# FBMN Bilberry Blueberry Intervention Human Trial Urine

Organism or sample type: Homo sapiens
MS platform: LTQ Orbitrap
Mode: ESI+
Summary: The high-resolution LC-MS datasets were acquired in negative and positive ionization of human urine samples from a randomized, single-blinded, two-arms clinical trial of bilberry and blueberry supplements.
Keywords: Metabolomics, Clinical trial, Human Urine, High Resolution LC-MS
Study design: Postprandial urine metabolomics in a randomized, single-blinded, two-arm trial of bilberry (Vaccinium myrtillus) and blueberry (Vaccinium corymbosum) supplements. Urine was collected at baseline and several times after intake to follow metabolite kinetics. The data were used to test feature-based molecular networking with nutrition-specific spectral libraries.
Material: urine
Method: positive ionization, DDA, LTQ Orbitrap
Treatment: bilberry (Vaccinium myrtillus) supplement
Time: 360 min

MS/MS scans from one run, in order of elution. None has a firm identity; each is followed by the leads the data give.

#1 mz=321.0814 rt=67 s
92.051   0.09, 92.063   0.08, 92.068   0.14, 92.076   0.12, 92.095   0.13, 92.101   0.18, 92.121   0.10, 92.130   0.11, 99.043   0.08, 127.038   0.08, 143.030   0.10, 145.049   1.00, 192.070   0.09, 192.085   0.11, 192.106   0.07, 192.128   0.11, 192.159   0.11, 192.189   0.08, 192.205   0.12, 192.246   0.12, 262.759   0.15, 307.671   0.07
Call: Neutral losses: C6H8O6 to 145.049. Best ion formula, uncertain: C12H17O10+. Some main peaks are unassigned, so the spectrum may be mixed.

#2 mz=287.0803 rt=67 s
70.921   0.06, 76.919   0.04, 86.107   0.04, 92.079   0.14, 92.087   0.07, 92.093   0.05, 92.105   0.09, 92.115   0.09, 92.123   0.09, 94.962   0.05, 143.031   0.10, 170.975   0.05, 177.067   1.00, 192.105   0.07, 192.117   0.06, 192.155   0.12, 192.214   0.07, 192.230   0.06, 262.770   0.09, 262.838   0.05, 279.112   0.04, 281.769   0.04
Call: Best ion formula, uncertain: C9H21O6P2+.
Chance of each structure for C9H20O6P2 [M+H]+: 0.39 CCC1(COP(C)(=O)OC)COP(C)(=O)OC1; 0.61 something else

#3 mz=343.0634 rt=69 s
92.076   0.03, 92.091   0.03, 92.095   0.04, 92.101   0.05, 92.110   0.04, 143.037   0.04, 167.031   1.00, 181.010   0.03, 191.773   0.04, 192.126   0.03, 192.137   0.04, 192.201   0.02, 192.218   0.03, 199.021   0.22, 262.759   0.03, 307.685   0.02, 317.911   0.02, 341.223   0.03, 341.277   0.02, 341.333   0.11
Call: Neutral losses: C6H8O6 to 167.031. Likely formula C12H16O10 ([M+Na]+, ion C12H16NaO10+). Another ion of the same compound would help confirm this.

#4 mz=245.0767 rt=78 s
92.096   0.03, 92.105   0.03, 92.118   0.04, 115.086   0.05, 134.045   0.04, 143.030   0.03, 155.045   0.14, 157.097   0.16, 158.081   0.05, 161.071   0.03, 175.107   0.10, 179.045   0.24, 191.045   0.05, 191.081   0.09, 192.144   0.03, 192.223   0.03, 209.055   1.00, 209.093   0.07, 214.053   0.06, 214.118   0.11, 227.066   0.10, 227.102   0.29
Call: Neutral losses: H2O to 227.066, 2 H2O to 209.055. [M+H]+ of C9H12N2O6; a weak lead is Pseudouridine, O=c1[nH]cc(C2OC(CO)C(O)C2O)c(=O)[nH]1 or something close to it.
Chance of each structure for C9H12N2O6 [M+H]+: 0.38 Pseudouridine, O=c1[nH]cc(C2OC(CO)C(O)C2O)c(=O)[nH]1; 0.03 5-(3,4,5-trihydroxyoxan-2-yl)-1H-pyrimidine-2,4-dione, O=c1[nH]cc(C2OCC(O)C(O)C2O)c(=O)[nH]1; 0.59 something else

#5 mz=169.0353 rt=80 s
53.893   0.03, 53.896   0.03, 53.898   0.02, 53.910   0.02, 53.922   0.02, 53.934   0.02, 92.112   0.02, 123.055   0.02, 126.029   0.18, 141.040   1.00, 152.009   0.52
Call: Neutral losses: NH3 to 152.009, CO to 141.040, HNCO to 126.029. Likely Uric acid, O=c1[nH]c(=O)c2[nH]c(O)nc2[nH]1 (C5H4N4O3, [M+H]+). Likely class: Imidazopyrimidines.
Chance of each structure for C5H4N4O3 [M+H]+: 0.85 Uric acid, O=c1[nH]c(=O)c2[nH]c(O)nc2[nH]1; 0.04 2,4-dihydro-1H-pyrazolo[4,3-d]pyrimidine-3,5,7-trione, O=c1[nH]c(=O)c2[nH][nH]c(=O)c2[nH]1; 0.11 something else

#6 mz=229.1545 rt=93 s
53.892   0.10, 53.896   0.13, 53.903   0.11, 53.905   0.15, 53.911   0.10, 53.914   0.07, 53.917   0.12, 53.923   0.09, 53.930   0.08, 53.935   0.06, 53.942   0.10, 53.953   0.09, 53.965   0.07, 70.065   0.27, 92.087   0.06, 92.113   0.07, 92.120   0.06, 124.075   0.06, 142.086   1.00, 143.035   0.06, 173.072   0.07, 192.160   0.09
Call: Likely formula C11H20N2O3 ([M+H]+, ion C11H21N2O3+).

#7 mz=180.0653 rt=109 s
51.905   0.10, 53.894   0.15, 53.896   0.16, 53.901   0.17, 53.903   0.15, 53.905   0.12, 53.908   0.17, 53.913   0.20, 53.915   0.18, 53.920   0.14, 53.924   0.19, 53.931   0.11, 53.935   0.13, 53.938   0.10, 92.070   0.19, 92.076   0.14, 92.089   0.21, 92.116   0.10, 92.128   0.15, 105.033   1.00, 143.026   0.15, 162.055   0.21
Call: Neutral losses: H2O to 162.055, C2H5NO2 to 105.033. [M+H]+ of C9H9NO3; best candidate, uncertain: Hippuric acid, O=C(O)CNC(=O)c1ccccc1. Some main peaks are unassigned, so the spectrum may be mixed.

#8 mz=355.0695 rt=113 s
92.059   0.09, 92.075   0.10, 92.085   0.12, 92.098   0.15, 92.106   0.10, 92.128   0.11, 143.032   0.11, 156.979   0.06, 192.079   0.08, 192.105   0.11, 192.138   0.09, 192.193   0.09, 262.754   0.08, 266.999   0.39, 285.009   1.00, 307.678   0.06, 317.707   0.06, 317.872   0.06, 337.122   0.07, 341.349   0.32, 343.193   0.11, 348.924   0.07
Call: Likely siloxane background ion. A better scan would help confirm this.
